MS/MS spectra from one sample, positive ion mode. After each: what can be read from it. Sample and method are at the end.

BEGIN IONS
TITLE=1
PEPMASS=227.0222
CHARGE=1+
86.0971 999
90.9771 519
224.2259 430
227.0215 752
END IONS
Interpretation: Likely inorganic or metal-containing ion. A better scan would help confirm this. Observed at 267 s.

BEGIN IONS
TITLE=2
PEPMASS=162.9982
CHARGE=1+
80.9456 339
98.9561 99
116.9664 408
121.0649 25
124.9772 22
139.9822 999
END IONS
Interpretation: Likely inorganic or metal-containing ion. Observed at 266 s.

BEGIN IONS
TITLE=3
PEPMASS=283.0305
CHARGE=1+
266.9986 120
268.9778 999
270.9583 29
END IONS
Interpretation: Likely inorganic or metal-containing ion. Observed at 266 s.

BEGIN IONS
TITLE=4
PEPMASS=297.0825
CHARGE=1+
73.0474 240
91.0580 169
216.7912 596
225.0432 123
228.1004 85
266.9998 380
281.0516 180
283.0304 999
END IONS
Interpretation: Probably not a sample metabolite as such: iron adduct ion, FeC10H25O4S+. Observed at 264 s.

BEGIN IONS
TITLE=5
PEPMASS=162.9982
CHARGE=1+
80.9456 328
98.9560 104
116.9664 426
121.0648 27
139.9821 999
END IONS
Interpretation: Likely inorganic or metal-containing ion. Observed at 261 s.

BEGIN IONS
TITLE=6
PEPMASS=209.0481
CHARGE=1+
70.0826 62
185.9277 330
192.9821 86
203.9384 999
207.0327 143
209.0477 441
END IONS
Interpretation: Likely inorganic or metal-containing ion. Observed at 267 s.

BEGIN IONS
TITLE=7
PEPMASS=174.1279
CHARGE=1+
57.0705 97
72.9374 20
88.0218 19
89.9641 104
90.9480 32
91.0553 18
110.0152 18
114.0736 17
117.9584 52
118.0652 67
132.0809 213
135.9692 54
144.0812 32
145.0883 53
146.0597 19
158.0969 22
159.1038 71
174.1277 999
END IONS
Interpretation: [M+H]+ of C12H15N; best candidate, uncertain: 2,2,4-Trimethyl-1,2-dihydroquinoline, CC1=CC(C)(C)Nc2ccccc21. Observed at 262 s.
Chance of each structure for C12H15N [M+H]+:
- 2,2,4-Trimethyl-1,2-dihydroquinoline, CC1=CC(C)(C)Nc2ccccc21, p=0.60
- 3-tert-butyl-1H-indole, CC(C)(C)c1c[nH]c2ccccc12, p=0.06
- 2-tert-butyl-3H-indole, CC(C)(C)C1=Nc2ccccc2C1, p=0.04
- not listed, p=0.30
Peak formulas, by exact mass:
- 57.0705: C4H9+
- 91.0553: C7H7+ (loss of C5H9N)
- 118.0652: C8H8N+ (loss of C4H8)
- 132.0809: C9H10N+ (loss of C3H6)
- 144.0812: C10H10N+ (loss of C2H6)
- 145.0883: C10H11N+•
- 158.0969: C11H12N+ (loss of CH4)
- 159.1038: C11H13N+•
- 174.1277: C12H16N+ precursor

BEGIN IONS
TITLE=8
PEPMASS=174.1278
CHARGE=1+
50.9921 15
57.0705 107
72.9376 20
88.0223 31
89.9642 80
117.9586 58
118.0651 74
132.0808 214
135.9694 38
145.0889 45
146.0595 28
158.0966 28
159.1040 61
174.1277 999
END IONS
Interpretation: [M+H]+ of C12H15N; best candidate, uncertain: 2,2,4-Trimethyl-1,2-dihydroquinoline, CC1=CC(C)(C)Nc2ccccc21. Observed at 268 s.
Chance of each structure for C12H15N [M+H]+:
- 2,2,4-Trimethyl-1,2-dihydroquinoline, CC1=CC(C)(C)Nc2ccccc21, p=0.59
- 3-tert-butyl-1H-indole, CC(C)(C)c1c[nH]c2ccccc12, p=0.06
- 2-tert-butyl-3H-indole, CC(C)(C)C1=Nc2ccccc2C1, p=0.04
- not listed, p=0.31
Peak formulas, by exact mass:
- 57.0705: C4H9+
- 118.0651: C8H8N+ (loss of C4H8)
- 132.0808: C9H10N+ (loss of C3H6)
- 145.0889: C10H11N+•
- 158.0966: C11H12N+ (loss of CH4)
- 159.1040: C11H13N+•
- 174.1277: C12H16N+ precursor

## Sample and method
Sample origin: Oscillatoria acuminata PCC 6304
Acquired on: Q Exactive HF
Extract: solid phase extraction
Material: culture supernatant
Setting: shaking flask culture
Dataset: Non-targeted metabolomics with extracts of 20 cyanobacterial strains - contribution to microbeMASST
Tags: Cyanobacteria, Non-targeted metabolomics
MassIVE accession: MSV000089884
